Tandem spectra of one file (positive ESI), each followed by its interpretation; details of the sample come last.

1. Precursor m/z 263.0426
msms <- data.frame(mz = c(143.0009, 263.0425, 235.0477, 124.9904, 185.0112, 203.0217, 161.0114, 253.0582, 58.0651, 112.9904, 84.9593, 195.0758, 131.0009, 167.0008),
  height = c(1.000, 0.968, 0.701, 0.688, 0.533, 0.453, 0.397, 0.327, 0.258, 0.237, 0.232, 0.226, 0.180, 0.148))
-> Probably not a sample metabolite as such: calcium adduct ion, CaC8H15O7+. Confidence 0.76. Retention time: 1.0 min.

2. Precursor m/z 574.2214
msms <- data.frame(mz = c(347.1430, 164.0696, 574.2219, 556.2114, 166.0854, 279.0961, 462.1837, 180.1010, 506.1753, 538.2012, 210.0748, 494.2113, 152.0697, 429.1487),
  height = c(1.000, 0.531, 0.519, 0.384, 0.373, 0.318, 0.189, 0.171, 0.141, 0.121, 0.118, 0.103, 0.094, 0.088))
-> Mass differences fit H2O to 556.2114, 2 H2O to 538.2012. Ranked ion formulas (unconfirmed): C24H36N3O13+ 0.53. Top candidate: [M+H]+ of C24H35N3O13. If C24H36N3O13+: assigned ions: 556.2114 C24H34N3O12+, 538.2012 C24H32N3O11+, 506.1753 C23H28N3O10+, 494.2113 C23H32N3O9+, 462.1837 C22H28N3O8+, 429.1487 C18H25N2O10+, 347.1430 C14H23N2O8+, 279.0961 C13H15N2O5+, 210.0748 C10H12NO4+, 180.1010 C10H14NO2+, 166.0854 C9H12NO2+, 164.0696 C9H10NO2+, 152.0697 C8H10NO2+. Retention time: 1.1 min.

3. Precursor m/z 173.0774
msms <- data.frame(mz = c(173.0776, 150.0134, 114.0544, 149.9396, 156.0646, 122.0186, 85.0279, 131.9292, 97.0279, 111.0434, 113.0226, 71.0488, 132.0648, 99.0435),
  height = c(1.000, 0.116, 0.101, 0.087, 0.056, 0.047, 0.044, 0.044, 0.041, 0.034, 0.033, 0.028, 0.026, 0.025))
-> Best ion formula, uncertain: C6H14NaO4+. The call may need more than this one scan. Retention time: 1.1 min.

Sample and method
Source given for the study: environmental samples
Study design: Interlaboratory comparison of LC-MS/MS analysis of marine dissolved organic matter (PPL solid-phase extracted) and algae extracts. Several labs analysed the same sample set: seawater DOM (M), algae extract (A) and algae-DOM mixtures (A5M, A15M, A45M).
Sample: extract: PPL solid-phase extraction; material: marine dissolved organic matter, PPL extract; method: laboratory 30
Data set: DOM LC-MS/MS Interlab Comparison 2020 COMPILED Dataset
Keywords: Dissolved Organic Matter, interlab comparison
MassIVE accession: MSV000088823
